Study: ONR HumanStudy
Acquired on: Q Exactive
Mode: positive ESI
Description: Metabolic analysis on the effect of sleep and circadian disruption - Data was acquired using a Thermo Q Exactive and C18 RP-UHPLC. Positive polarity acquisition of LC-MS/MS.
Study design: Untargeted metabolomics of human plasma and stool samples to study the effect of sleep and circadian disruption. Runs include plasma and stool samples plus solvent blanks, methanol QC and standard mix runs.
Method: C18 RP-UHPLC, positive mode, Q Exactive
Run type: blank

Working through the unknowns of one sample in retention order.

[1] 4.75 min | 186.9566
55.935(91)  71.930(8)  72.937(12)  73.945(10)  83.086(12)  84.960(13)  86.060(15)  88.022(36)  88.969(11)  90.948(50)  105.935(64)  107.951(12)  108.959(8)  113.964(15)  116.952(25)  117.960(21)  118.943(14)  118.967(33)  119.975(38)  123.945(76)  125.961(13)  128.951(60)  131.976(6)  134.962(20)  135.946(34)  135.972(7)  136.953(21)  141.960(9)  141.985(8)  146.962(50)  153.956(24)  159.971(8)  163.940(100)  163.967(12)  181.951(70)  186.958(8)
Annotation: Reads as inorganic or metal-containing ion.

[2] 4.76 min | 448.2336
69.034(5)[C4H5O+]  107.087(3)  111.045(1)  119.086(7)[C9H11+]  120.090(1)  129.056(4)  133.065(100)[C9H9O+]  134.070(10)  147.067(4)  151.075(7)[C9H11O2+]  279.121(11)[C15H19O5+]  297.132(7)[C15H21O6+]
Annotation: Likely formula C24H30O7 ([M+NH4]+, ion C24H34NO7+). Likely class: Benzene and substituted derivatives.

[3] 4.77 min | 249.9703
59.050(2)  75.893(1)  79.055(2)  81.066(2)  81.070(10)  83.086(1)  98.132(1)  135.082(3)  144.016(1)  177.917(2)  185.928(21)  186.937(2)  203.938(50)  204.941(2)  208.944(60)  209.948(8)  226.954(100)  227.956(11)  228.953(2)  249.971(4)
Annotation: Reads as inorganic or metal-containing ion.

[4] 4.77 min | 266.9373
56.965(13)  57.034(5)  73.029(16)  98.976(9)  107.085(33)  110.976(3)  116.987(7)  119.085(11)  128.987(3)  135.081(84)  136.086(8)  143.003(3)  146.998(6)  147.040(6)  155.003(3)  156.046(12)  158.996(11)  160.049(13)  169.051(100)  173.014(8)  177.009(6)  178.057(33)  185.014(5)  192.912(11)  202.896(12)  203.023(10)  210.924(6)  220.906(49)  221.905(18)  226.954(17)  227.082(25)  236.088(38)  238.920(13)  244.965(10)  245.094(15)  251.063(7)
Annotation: Reads as inorganic or metal-containing ion. A better scan would help confirm this.

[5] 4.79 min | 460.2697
69.034(4)  83.050(1)  107.085(4)  111.045(1)  119.086(100)[C9H11+]  120.089(12)  129.055(3)  133.065(2)  135.081(24)[C9H11O+]  136.084(2)  147.067(2)  281.138(3)  415.211(4)[C24H31O6+]  416.223(1)
Annotation: Best ion formula, uncertain: C26H38NO6+. A better scan would help confirm this.

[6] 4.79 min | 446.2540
69.034(6)[C4H5O+]  85.029(1)  107.085(8)[C8H11+]  111.045(2)  119.086(100)[C9H11+]  120.089(12)  129.056(4)  133.065(20)[C9H9O+]  135.081(32)[C9H11O+]  136.086(3)  279.126(2)  281.141(3)  297.137(2)  415.219(4)
Annotation: Likely formula C25H32O6 ([M+NH4]+, ion C25H36NO6+).
Ranked candidates for C25H32O6 [M+NH4]+: Cc1ccc(C2OC(C(O)CO)C3OC(c4ccc(C)c(C)c4)OC(C)C3O2)cc1C: 0.13; Cc1ccc(C2OC3COC(c4ccc(C(C)C)cc4)OC3C(C(O)CO)O2)cc1C: 0.09; Cc1ccc(C2OCC3OC(c4ccc(C(C)C)cc4)OC(C(O)CO)C3O2)cc1C: 0.05; other: 0.73

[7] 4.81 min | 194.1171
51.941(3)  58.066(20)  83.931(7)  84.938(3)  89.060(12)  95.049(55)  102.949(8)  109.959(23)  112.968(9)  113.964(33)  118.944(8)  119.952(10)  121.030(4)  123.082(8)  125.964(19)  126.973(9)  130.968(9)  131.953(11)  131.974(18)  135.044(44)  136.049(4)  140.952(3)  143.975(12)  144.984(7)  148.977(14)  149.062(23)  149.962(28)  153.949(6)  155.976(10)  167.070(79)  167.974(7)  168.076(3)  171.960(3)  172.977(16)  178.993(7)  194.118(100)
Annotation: Composition C11H16NO2+; not identified further. A better scan would help confirm this. Much of the strong signal is not assigned to this ion.

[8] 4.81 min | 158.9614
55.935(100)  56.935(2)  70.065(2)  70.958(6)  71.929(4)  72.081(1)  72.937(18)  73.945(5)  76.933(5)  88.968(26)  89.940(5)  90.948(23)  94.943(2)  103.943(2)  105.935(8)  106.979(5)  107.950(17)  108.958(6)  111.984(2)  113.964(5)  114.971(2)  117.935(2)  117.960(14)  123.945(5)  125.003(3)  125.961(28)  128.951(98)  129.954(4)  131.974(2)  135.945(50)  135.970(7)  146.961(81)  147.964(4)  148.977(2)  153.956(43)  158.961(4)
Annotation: Reads as inorganic or metal-containing ion.
